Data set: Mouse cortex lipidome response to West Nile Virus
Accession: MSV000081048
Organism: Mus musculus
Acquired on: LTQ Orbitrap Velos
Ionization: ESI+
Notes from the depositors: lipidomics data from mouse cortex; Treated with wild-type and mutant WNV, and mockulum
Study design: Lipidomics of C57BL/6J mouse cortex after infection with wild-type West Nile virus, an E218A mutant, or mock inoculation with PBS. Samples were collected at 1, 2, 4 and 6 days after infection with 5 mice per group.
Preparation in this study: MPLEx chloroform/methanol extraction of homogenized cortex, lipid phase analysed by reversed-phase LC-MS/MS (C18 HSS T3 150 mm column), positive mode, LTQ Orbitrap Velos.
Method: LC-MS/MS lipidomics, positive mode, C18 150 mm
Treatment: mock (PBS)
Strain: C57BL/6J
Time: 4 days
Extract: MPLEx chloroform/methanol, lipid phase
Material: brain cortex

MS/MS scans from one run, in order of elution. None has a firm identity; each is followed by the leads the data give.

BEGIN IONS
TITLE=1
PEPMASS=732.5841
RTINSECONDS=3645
184.0727 100 C5H15NO4P+
185.0763 6
265.2517 2
308.2936 3
339.2884 27 C21H39O3+
340.2918 49
341.2943 27
367.3207 3
368.3231 7
369.3262 5
392.2916 4 C20H43NO4P+
393.2950 8
394.2976 5
591.5697 65 C39H75O3+
END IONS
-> Tentative composition C41H83NO7P+. Confidence 0.81.

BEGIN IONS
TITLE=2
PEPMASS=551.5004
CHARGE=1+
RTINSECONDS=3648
95.0853 100 C7H11+
96.0886 13
97.1009 34 C7H13+
98.1043 4
109.1009 72 C8H13+
110.1042 9
111.1166 12 C8H15+
123.1164 46 C9H15+
124.1197 7
125.1319 7 C9H17+
137.1320 18 C10H17+
151.1476 7 C11H19+
165.1633 6 C12H21+
221.2254 10 C16H29+
222.2291 4
239.2362 46 C16H31O+
240.2395 15
551.5022 96 C35H67O4+ precursor
END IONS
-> Composition C35H67O4+; not identified further. Confidence 1.00.

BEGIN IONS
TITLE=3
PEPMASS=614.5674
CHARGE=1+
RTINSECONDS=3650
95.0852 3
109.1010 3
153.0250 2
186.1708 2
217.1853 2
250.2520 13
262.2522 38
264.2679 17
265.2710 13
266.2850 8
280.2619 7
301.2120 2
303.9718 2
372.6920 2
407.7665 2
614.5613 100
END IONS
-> By mass alone: 109.1010 C8H13+, 95.0852 C7H11+.

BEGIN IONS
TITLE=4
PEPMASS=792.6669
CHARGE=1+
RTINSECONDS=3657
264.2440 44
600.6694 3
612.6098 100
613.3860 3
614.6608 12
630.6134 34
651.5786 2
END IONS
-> Tentative composition C48H90NO7+.

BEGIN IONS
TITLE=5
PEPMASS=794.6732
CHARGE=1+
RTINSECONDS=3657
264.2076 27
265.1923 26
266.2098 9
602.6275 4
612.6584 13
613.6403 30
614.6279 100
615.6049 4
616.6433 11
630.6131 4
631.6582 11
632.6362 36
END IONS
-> Tentative composition C48H90NO7+. What was isolated is the M+2 isotope of that ion.

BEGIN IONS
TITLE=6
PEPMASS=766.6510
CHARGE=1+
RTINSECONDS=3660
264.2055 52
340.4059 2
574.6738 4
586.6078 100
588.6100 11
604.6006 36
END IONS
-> Tentative composition C46H88NO7+.

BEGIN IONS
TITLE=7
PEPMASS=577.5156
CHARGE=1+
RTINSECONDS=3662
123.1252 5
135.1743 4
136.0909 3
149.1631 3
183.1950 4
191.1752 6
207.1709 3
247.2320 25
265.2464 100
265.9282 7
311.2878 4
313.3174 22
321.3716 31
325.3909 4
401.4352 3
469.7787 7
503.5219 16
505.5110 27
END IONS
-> Composition C37H69O4+; not identified further. A better scan would help confirm this.

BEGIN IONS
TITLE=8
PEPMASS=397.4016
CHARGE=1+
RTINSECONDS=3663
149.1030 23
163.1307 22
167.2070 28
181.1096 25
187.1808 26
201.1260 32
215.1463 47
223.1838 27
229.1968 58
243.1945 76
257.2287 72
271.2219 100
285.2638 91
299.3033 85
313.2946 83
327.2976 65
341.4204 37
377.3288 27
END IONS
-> Tentative composition C26H53O2+. Much of the strong signal is not assigned to this ion.

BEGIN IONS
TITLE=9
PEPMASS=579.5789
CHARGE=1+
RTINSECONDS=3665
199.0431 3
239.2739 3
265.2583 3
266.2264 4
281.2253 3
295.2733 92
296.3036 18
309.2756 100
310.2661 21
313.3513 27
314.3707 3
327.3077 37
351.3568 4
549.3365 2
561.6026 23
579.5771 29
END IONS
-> Composition C37H75N2O2+; not identified further. A better scan would help confirm this. Much of the strong signal is not assigned to this ion.

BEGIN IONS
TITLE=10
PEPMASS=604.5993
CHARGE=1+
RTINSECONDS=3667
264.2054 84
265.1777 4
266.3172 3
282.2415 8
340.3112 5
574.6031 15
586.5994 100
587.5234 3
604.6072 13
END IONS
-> Composition C40H78NO2+; not identified further. A better scan would help confirm this. Much of the strong signal is not assigned to this ion.

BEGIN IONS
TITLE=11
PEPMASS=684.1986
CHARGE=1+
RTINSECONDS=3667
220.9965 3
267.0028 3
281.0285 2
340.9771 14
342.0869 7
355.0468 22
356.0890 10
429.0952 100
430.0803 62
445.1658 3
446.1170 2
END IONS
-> Reads as siloxane background ion. A better scan would help confirm this. Confidence 0.93.

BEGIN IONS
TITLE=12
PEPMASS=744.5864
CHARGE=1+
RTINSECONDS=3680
339.2662 14
353.2867 22
355.3121 6
364.2519 15
367.2876 24 C25H37NO+•
376.2862 5
378.2457 84
381.2996 4 C23H41O4+
390.2728 24
392.2631 100
406.2822 67
603.5738 15
726.6073 41
END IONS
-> Tentative composition C42H83NO7P+. Confidence 0.71.

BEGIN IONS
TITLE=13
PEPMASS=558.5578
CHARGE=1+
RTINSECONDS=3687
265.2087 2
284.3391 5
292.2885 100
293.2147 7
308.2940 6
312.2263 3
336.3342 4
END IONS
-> Composition C38H72NO+; not identified further. A better scan would help confirm this.

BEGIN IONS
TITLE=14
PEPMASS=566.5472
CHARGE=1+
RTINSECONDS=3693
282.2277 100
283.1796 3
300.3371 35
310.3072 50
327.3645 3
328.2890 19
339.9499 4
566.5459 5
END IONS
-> Tentative composition C36H72NO3+. A better scan would help confirm this. Much of the strong signal is not assigned to this ion.

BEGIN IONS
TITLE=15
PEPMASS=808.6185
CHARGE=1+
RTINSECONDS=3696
262.3004 3
384.4072 3
392.2339 45 C22H35NO3P+
392.9297 3
417.3284 23
616.7103 4
628.6349 100 C43H82NO+
629.4484 3
630.6978 13
646.5891 50
790.7413 13
END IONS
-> Tentative composition C47H87NO7P+. A better scan would help confirm this. Confidence 0.70.

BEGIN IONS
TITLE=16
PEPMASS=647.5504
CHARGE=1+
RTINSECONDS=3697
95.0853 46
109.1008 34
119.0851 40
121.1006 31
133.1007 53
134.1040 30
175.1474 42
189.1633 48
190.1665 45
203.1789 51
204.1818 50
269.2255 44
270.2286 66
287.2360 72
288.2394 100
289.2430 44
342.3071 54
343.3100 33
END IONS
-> By mass alone: 133.1007 C10H13+, 121.1006 C9H13+, 119.0851 C9H11+, 109.1008 C8H13+, 95.0853 C7H11+.

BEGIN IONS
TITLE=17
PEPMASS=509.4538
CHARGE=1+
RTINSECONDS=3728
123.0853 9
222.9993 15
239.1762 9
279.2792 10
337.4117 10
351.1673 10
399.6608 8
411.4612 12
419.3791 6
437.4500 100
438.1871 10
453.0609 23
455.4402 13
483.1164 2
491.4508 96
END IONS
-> Tentative composition C32H61O4+. A better scan would help confirm this. Much of the strong signal is not assigned to this ion.

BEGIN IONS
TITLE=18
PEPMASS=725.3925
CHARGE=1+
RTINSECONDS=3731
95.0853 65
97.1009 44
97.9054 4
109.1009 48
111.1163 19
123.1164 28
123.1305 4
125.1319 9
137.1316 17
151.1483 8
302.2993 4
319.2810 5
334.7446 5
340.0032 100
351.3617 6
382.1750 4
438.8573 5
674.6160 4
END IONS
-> By mass alone: 151.1483 C11H19+, 137.1316 C10H17+, 125.1319 C9H17+, 123.1164 C9H15+, 111.1163 C8H15+, 109.1009 C8H13+, 97.1009 C7H13+, 95.0853 C7H11+.

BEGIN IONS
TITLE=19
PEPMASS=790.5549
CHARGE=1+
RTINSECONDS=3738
124.9998 3
164.0080 3
184.0726 100 C5H15NO4P+
185.0761 11
186.0770 3
294.3139 4 C20H40N+
322.3453 21 C22H44N+
605.5401 2
649.5129 7 C36H74O7P+
END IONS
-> C42H81NO10P+; most likely C42H80NO10P as [M+H]+. No structure assigned. Likely class: Glycerophospholipids. A better scan would help confirm this. Confidence 0.84.

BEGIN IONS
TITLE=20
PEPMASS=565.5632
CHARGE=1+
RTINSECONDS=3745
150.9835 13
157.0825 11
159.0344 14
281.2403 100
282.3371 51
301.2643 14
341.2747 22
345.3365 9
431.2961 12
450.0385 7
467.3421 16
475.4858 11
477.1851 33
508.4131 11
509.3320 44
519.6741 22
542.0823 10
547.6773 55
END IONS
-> Composition C36H73N2O2+; not identified further. A better scan would help confirm this.

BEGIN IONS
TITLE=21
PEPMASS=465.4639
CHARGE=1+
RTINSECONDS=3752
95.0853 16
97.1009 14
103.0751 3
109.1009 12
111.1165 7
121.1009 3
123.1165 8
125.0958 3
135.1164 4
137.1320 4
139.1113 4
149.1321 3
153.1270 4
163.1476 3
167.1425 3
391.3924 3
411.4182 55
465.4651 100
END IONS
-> Ranked ion formulas (unconfirmed): C31H61O2+ (100% of fragment height). Under C31H61O2+: fragment formulas: 411.4182 C27H55O2+, 391.3924 C27H51O+, 167.1425 C11H19O+, 163.1476 C12H19+, 153.1270 C10H17O+, 149.1321 C11H17+, 139.1113 C9H15O+, 137.1320 C10H17+, 135.1164 C10H15+, 125.0958 C8H13O+, 123.1165 C9H15+, 121.1009 C9H13+, 111.1165 C8H15+, 109.1009 C8H13+, 103.0751 C5H11O2+, 97.1009 C7H13+, 95.0853 C7H11+.

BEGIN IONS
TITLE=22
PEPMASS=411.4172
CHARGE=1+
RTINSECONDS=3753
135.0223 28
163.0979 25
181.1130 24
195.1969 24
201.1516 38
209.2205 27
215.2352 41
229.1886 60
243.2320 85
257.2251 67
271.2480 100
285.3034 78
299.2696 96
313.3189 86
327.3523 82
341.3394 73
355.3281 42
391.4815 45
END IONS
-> Tentative composition C27H55O2+. A better scan would help confirm this. Much of the strong signal is not assigned to this ion.

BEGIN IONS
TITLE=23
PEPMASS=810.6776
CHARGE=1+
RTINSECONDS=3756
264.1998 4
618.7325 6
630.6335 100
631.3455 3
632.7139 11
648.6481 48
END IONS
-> Tentative composition C48H92NO8+.

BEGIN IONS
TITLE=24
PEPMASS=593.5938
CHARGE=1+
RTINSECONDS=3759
309.3256 29 C20H41N2+
310.3096 100 C20H40NO+
327.3359 47 C20H43N2O+
END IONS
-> [M+H]+ of C38H76N2O2; probably CCCCCCCCCCCCCCCCCC(=O)NCCNC(=O)CCCCCCCCCCCCCCCCC or a near isomer. Confidence 0.75.
Candidates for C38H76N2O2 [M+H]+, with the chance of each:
- CCCCCCCCCCCCCCCCCC(=O)NCCNC(=O)CCCCCCCCCCCCCCCCC: 75%
- not listed: 25%

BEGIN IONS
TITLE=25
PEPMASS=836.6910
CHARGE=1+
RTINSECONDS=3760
264.3123 3
644.7872 9
656.6327 100 C44H82NO2+
657.4052 3
658.7048 11
674.6884 55
818.7640 2
END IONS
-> Tentatively the lipid HexCer 44:3;O2 (C50H93NO8, [M+H]+). A better scan would help confirm this. Confidence 0.59.
